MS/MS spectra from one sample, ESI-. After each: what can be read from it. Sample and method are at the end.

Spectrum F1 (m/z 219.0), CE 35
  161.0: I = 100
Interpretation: Best ion formula, uncertain: C8H5Cl2O3-. Retention 32.5 min.

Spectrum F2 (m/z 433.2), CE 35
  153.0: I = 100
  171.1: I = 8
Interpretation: Tentatively the lipid LPA 18:2 (C21H39O7P, [M-H]-). A better scan would help confirm this. Retention 32.5 min.

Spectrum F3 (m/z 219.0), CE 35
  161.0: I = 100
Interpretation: The ion is C8H5Cl2O3-. A better scan would help confirm this. Retention 32.5 min.

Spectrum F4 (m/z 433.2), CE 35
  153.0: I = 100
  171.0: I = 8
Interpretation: Tentatively the lipid LPA 18:2 (C21H39O7P, [M-H]-). A better scan would help confirm this. Retention 32.5 min.

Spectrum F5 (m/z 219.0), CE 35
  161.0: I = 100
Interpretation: Best ion formula, uncertain: C8H5Cl2O3-. Retention 32.5 min.

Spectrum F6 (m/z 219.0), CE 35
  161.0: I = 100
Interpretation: Best ion formula, uncertain: C8H5Cl2O3-. Retention 32.6 min.

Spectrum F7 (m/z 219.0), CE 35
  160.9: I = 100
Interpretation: Best ion formula, uncertain: C8H5Cl2O3-. A better scan would help confirm this. Retention 32.6 min.

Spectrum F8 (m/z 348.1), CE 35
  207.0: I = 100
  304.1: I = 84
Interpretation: [M-H]- of C16H19N3O4S; a weak lead is Ampicillin, CC1(C)SC2C(NC(=O)C(N)c3ccccc3)C(=O)N2C1C(=O)O or something close to it. A better scan would help confirm this. Retention 32.6 min.
Chance of each structure for C16H19N3O4S [M-H]-: 56% Ampicillin, CC1(C)SC2C(NC(=O)C(N)c3ccccc3)C(=O)N2C1C(=O)O | 6% CC1(C)SC2CN(NC(=O)Cc3ccccc3)C(=O)N2C1C(=O)O | 6% Penicillin T, CC1(C)SC2C(NC(=O)Cc3ccc(N)cc3)C(=O)N2C1C(=O)O | 4% cephradine, CC1=C(C(=O)O)N2C(=O)C(NC(=O)C(N)C3=CCC=CC3)C2SC1 | 28% not listed

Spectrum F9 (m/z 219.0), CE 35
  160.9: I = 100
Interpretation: The ion is C8H5Cl2O3-. A better scan would help confirm this. Retention 32.6 min.

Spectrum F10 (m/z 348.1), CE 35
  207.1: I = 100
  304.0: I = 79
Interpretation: Best ion formula, uncertain: C16H18N3O4S-. A better scan would help confirm this. Retention 32.6 min.

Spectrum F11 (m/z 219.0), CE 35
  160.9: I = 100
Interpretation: The ion is C8H5Cl2O3-. A better scan would help confirm this. Retention 32.6 min.

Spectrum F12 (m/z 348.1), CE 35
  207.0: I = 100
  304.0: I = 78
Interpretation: [M-H]- of C16H19N3O4S; a weak lead is Ampicillin, CC1(C)SC2C(NC(=O)C(N)c3ccccc3)C(=O)N2C1C(=O)O or something close to it. A better scan would help confirm this. Retention 32.7 min.
Chance of each structure for C16H19N3O4S [M-H]-: 56% Ampicillin, CC1(C)SC2C(NC(=O)C(N)c3ccccc3)C(=O)N2C1C(=O)O | 6% CC1(C)SC2CN(NC(=O)Cc3ccccc3)C(=O)N2C1C(=O)O | 6% Penicillin T, CC1(C)SC2C(NC(=O)Cc3ccc(N)cc3)C(=O)N2C1C(=O)O | 4% cephradine, CC1=C(C(=O)O)N2C(=O)C(NC(=O)C(N)C3=CCC=CC3)C2SC1 | 28% not listed

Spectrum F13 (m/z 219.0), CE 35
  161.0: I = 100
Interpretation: The ion is C8H5Cl2O3-. Retention 32.7 min.

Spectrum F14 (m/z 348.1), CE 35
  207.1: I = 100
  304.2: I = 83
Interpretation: [M-H]- of C16H19N3O4S; a weak lead is Ampicillin, CC1(C)SC2C(NC(=O)C(N)c3ccccc3)C(=O)N2C1C(=O)O or something close to it. A better scan would help confirm this. Retention 32.7 min.
Chance of each structure for C16H19N3O4S [M-H]-: 56% Ampicillin, CC1(C)SC2C(NC(=O)C(N)c3ccccc3)C(=O)N2C1C(=O)O | 6% CC1(C)SC2CN(NC(=O)Cc3ccccc3)C(=O)N2C1C(=O)O | 6% Penicillin T, CC1(C)SC2C(NC(=O)Cc3ccc(N)cc3)C(=O)N2C1C(=O)O | 4% cephradine, CC1=C(C(=O)O)N2C(=O)C(NC(=O)C(N)C3=CCC=CC3)C2SC1 | 28% not listed

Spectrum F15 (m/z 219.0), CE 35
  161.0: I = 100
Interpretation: Best ion formula, uncertain: C8H5Cl2O3-. Retention 32.7 min.

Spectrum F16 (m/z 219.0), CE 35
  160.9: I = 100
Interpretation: Best ion formula, uncertain: C8H5Cl2O3-. Retention 32.7 min.

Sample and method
Listed for the study as a whole: Jatropha curcas, blank sample
Acquired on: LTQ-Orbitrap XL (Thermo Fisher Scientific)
Sample: dev stage: stage 2; isolate: KDRI2022_SE15_JC0002; organism: Jatropha curcas; tissue: fruit
Data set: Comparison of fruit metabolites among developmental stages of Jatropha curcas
